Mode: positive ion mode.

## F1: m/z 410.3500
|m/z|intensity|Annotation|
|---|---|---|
|394.3247|4||
|393.3210|16|C21H45O6+ loss of NH3|
|240.1519|4||
|239.1489|41|C10H23O6+|
|177.1122|11||
|175.1485|6|C13H19+|
|151.0963|6|C6H15O4+|
|147.0769|4||
|135.1169|4|C10H15+|
|133.0859|63||
|130.0497|13||
|129.0655|5||
|109.1011|4|C8H13+|
|107.0855|5|C8H11+|
|95.0855|8|C7H11+|
|89.0598|100||
|85.1014|16|C6H13+|
|83.0856|4|C6H11+|
|81.0701|5|C6H9+|
|71.0859|20|C5H11+|
|69.0702|4|C5H9+|
|57.0704|26|C4H9+|
ID: Tentatively 2-[2-[2-[2-(2-undecoxyethoxy)ethoxy]ethoxy]ethoxy]ethanol, CCCCCCCCCCCOCCOCCOCCOCCOCCO or a related isomer (C21H44O6, [M+NH4]+). (p = 0.55). tR 5.4 min.
Ranked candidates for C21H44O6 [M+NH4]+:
  2-[2-[2-[2-(2-undecoxyethoxy)ethoxy]ethoxy]ethoxy]ethanol, CCCCCCCCCCCOCCOCCOCCOCCOCCO (0.55)
  CC(C)CCCCCCCCOCCOCCOCCOCCOCCO (0.06)
  CCCCCCCC(C)CCOCCOCCOCCOCCOCCO (0.05)
  CCC(C)CCCCCCCOCCOCCOCCOCCOCCO (0.05)
  none of these (0.29)

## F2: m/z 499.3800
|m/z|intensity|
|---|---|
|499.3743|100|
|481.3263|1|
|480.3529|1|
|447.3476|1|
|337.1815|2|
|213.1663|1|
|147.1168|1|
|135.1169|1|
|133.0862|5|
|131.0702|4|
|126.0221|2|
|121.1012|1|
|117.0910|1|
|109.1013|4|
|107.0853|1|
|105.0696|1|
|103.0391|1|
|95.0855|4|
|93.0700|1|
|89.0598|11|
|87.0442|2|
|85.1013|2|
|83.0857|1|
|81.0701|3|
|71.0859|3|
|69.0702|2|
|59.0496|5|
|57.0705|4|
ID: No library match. No confident formula. By mass alone: 147.1168 C11H15+, 135.1169 C10H15+, 121.1012 C9H13+, 109.1013 C8H13+, 107.0853 C8H11+, 105.0696 C8H9+, 103.0391 C4H7O3+, 95.0855 C7H11+, 93.0700 C7H9+, 89.0598 C4H9O2+, 87.0442 C4H7O2+, 85.1013 C6H13+, 83.0857 C6H11+, 81.0701 C6H9+, 71.0859 C5H11+, 69.0702 C5H9+, 59.0496 C3H7O+, 57.0705 C4H9+. Possible markers: 89.0598 (polyethylene glycol unit). tR 5.4 min.

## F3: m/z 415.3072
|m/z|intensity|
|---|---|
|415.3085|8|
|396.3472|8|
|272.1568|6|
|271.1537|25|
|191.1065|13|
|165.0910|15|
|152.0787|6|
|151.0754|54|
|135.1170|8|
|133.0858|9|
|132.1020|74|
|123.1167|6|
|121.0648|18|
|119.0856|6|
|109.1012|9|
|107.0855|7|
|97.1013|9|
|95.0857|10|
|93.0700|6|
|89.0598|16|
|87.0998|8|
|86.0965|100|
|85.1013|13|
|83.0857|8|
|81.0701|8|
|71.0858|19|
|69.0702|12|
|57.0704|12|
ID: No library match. Candidate ion formulas, none certain: C24H39N4O2+ 0.09. By mass alone: 135.1170 C10H15+, 123.1167 C9H15+, 119.0856 C9H11+, 109.1012 C8H13+, 107.0855 C8H11+, 97.1013 C7H13+, 95.0857 C7H11+, 93.0700 C7H9+, 89.0598 C4H9O2+, 86.0965 C5H12N+, 85.1013 C6H13+, 83.0857 C6H11+, 81.0701 C6H9+, 71.0858 C5H11+, 69.0702 C5H9+, 57.0704 C4H9+. Possible markers: 89.0598 (polyethylene glycol unit), 86.0965 (leucine or isoleucine immonium). tR 5.4 min.

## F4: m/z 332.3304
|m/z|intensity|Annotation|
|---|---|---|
|332.3308|100|precursor|
|241.2728|5||
|240.2686|24|C16H34N+ loss of C7H8|
|126.0218|2||
|119.0854|3|C9H11+|
|95.0854|4|C7H11+|
|92.0579|4||
|91.0543|53|C7H7+|
|81.0700|2|C6H9+|
|69.0701|3|C5H9+|
|58.0656|17|C3H8N+|
ID: Likely Benzyl-dimethyl-tetradecylammonium, CCCCCCCCCCCCCC[N+](C)(C)Cc1ccccc1 or a close isomer (C23H42N, [M]+). Class: Benzene and substituted derivatives. (p = 0.80). tR 5.4 min.
Ranked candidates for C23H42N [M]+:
  Benzyl-dimethyl-tetradecylammonium, CCCCCCCCCCCCCC[N+](C)(C)Cc1ccccc1 (0.80)
  none of these (0.20)

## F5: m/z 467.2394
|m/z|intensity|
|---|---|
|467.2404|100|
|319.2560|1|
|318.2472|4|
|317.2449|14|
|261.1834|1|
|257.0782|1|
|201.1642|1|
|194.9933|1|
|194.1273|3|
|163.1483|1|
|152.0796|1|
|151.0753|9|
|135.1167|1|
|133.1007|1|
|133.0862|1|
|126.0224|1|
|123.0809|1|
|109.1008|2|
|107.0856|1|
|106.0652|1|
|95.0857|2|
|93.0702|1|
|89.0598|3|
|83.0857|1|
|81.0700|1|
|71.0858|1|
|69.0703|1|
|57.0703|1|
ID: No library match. Candidate ion formulas, none certain: C23H35N2O8+ 0.12. By mass alone: 163.1483 C12H19+, 135.1167 C10H15+, 133.1007 C10H13+, 123.0809 C8H11O+, 109.1008 C8H13+, 107.0856 C8H11+, 106.0652 C7H8N+, 95.0857 C7H11+, 93.0702 C7H9+, 89.0598 C4H9O2+, 83.0857 C6H11+, 81.0700 C6H9+, 71.0858 C5H11+, 57.0703 C4H9+. Possible markers: 89.0598 (polyethylene glycol unit). tR 5.4 min.

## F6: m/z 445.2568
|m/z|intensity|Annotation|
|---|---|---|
|237.1116|8|C13H17O4+|
|235.0959|7|C13H15O4+|
|231.1014|6|C14H15O3+|
|219.1016|4|C13H15O3+|
|205.0862|4|C12H13O3+|
|198.0839|10||
|197.0808|100|C10H13O4+|
|182.0809|7||
|169.0860|5|C9H13O3+|
|166.0947|4||
|165.0911|23|C10H13O2+|
|165.0547|8|C9H9O3+|
|151.0753|11|C9H11O2+|
|149.1326|5|C11H17+|
|147.1166|5|C11H15+|
|136.0754|9||
|135.1169|11|C10H15+|
|133.1008|6|C10H13+|
|123.1167|5|C9H15+|
|121.1011|9|C9H13+|
|119.0853|6|C9H11+|
|109.1013|9|C8H13+|
|107.0855|10|C8H11+|
|95.0856|14|C7H11+|
|93.0700|7|C7H9+|
|81.0700|20|C6H9+|
|69.0703|6|C5H9+|
ID: Best ion formula, uncertain: C26H37O6+. (p = 0.57). tR 5.4 min.

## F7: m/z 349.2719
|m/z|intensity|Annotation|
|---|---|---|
|349.2737|100|precursor|
|331.2632|6|C22H35O2+ loss of H2O|
|304.2609|3||
|294.2141|3||
|293.2103|15|C18H29O3+ loss of C4H8|
|180.1463|7||
|179.1430|50|C12H19O+|
|149.1329|3|C11H17+|
|147.1166|3|C11H15+|
|137.0959|2|C9H13O+|
|133.1012|3|C10H13+|
|126.0217|2||
|123.1168|4|C9H15+|
|123.0804|24|C8H11O+|
|121.1012|4|C9H13+|
|119.0857|3|C9H11+|
|109.1011|5|C8H13+|
|109.0649|3|C7H9O+|
|107.0855|4|C8H11+|
|97.1011|2|C7H13+|
|95.0855|8|C7H11+|
|93.0699|2|C7H9+|
|89.0600|3||
|83.0857|4|C6H11+|
|81.0700|5|C6H9+|
|71.0859|3|C5H11+|
|69.0702|6|C5H9+|
|57.0704|3|C4H9+|
ID: Tentatively 12,15-Epoxy-13,14-dimethyleicosa-10,12,14-trienoic acid, CCCCCc1oc(C=CCCCCCCCCC(=O)O)c(C)c1C or a related isomer (C22H36O3, [M+H]+). (p = 0.52). tR 5.4 min.
Ranked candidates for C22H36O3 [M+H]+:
  12,15-Epoxy-13,14-dimethyleicosa-10,12,14-trienoic acid, CCCCCc1oc(C=CCCCCCCCCC(=O)O)c(C)c1C (0.52)
  none of these (0.48)

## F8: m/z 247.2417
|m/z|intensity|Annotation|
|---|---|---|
|247.2419|42|precursor|
|191.1792|5|C14H23+ loss of C4H8|
|177.1637|8|C13H21+ loss of C5H10|
|163.1482|10|C12H19+ loss of C6H12|
|149.1326|15|C11H17+ loss of C7H14|
|135.1168|21|C10H15+|
|125.0905|7||
|124.0870|100||
|123.1168|5|C9H15+|
|121.1012|21|C9H13+|
|109.1012|10|C8H13+|
|107.0855|12|C8H11+|
|95.0856|16|C7H11+|
|93.0699|12|C7H9+|
|83.0857|4|C6H11+|
|81.0700|14|C6H9+|
|79.0544|5|C6H7+|
|69.0703|5|C5H9+|
|67.0546|8|C5H7+|
ID: Composition C18H31+; not identified further. (p = 1.00). tR 5.4 min.
Ranked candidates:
  octadeca-7,9,12-trien-6-ol, CCCCCC=CCC=CC=CC(O)CCCCC as [M+H-H2O]+ (0.16)
  octadeca-9,12,15-trien-8-ol, CCC=CCC=CCC=CC(O)CCCCCCC as [M+H-H2O]+ (0.08)
  octadeca-3,6,9,12-tetraene, CCC=CCC=CCC=CCC=CCCCCC as [M+H]+ (0.06)
  none of these (0.70)

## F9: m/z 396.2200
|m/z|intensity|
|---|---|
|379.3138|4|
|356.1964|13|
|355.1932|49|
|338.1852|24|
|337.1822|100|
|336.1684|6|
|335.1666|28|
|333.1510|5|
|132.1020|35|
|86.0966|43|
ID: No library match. Candidate ion formulas, none certain: C21H34NO4S+ 0.76. The first would be C21H33NO4S as [M+H]+. Assuming C21H34NO4S+: fragment formulas: 355.1932 C19H31O4S+, 337.1822 C19H29O3S+, 335.1666 C19H27O3S+, 333.1510 C19H25O3S+, 132.1020 C6H14NO2+, 86.0966 C5H12N+. tR 5.4 min.

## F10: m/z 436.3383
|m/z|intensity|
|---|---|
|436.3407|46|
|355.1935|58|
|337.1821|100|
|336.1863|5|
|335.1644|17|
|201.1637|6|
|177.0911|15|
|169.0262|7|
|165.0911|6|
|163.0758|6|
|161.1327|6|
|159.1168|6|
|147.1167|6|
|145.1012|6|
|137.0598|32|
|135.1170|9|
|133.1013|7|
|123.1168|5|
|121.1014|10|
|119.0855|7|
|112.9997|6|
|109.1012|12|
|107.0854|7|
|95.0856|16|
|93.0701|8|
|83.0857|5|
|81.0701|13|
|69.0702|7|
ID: Best ion formula, uncertain: C24H47NNaO4+. Much of the strong signal is not assigned to this ion. tR 5.4 min.

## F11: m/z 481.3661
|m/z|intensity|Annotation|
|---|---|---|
|481.3663|100|precursor|
|451.3540|7|C29H48NaO2+ loss of CH2O|
|447.3479|5||
|444.3591|11||
|345.2380|19|C20H34NaO3+|
|206.1257|4||
|205.1213|7||
|191.1062|4|C12H15O2+|
|177.0915|5|C11H13O2+|
|166.0944|37||
|165.0911|79|C10H13O2+|
|149.1328|4|C11H17+|
|149.0967|5|C10H13O+|
|133.0863|7||
|126.0219|11||
|123.1170|6|C9H15+|
|109.1012|10|C8H13+|
|97.1012|5|C7H13+|
|95.0856|12|C7H11+|
|89.0598|15||
|85.1015|5|C6H13+|
|83.0856|5|C6H11+|
|81.0700|12|C6H9+|
|71.0858|9|C5H11+|
|69.0703|6|C5H9+|
|67.0547|4|C5H7+|
|59.0496|8|C3H7O+|
|57.0704|10|C4H9+|
ID: Best ion formula, uncertain: C30H50NaO3+. (p = 0.54). tR 5.4 min.

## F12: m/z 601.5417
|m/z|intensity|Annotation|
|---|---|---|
|221.1384|6||
|177.1122|18||
|134.0891|5||
|133.0860|51||
|117.0911|6|C6H13O2+|
|90.0630|5||
|89.0598|100||
|87.0443|9|C4H7O2+|
|85.1012|13|C6H13+|
|73.0651|8|C4H9O+|
|71.0859|19|C5H11+|
|57.0704|20|C4H9+|
ID: Best ion formula, uncertain: C36H73O6+. (p = 0.68). tR 5.4 min.

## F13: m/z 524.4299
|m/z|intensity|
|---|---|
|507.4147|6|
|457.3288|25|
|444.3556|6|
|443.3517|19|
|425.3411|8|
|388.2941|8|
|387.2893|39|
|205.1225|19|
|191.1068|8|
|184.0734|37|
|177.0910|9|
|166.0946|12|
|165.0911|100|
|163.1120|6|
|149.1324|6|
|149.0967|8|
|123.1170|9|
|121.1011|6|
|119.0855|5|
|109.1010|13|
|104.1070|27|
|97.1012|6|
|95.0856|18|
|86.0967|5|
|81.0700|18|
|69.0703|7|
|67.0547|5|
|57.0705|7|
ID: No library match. No confident formula. By mass alone: 149.1324 C11H17+, 149.0967 C10H13O+, 123.1170 C9H15+, 121.1011 C9H13+, 119.0855 C9H11+, 109.1010 C8H13+, 104.1070 C5H14NO+, 97.1012 C7H13+, 95.0856 C7H11+, 86.0967 C5H12N+, 81.0700 C6H9+, 69.0703 C5H9+, 67.0547 C5H7+, 57.0705 C4H9+. Possible markers: 104.1070 (choline). tR 5.5 min.

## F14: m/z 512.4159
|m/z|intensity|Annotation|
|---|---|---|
|495.3905|10|C26H55O8+ loss of NH3|
|327.2005|9|C14H31O8+|
|257.2474|5|C16H33O2+|
|203.1798|5|C15H23+|
|177.1120|17|C8H17O4+|
|133.0859|53|C6H13O3+|
|117.0907|4|C6H13O2+|
|95.0856|5|C7H11+|
|89.0598|100|C4H9O2+|
|85.1013|17|C6H13+|
|73.0652|6|C4H9O+|
|71.0859|23|C5H11+|
|59.0496|4|C3H7O+|
|57.0704|28|C4H9+|
ID: Tentatively Dodecylheptaglycol, CCCCCCCCCCCCOCCOCCOCCOCCOCCOCCOCCO or a related isomer (C26H54O8, [M+NH4]+). (p = 0.53). tR 5.5 min.
Ranked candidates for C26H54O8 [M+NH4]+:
  Dodecylheptaglycol, CCCCCCCCCCCCOCCOCCOCCOCCOCCOCCOCCO (0.53)
  none of these (0.47)

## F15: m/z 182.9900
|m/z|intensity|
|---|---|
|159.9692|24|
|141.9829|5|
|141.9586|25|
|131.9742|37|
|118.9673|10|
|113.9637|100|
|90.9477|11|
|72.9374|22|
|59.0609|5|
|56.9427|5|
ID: Likely inorganic or metal-containing ion. (p = 0.80). tR 5.5 min.

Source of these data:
Organism or sample type: Mus musculus
Instrument: Q Exactive
Preparation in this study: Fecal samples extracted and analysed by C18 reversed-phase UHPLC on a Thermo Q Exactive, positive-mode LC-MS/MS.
This injection: method: C18 RP UHPLC, Q Exactive, positive mode; medium: high-fat diet; latitude and longitude as deposited: 42.06 N, 87.67 W; treatment: sleep disruption; time: day 4 of sleep disruption; strain: C57BL/6N; material: feces
Study: ONR MouseStudy
Accession: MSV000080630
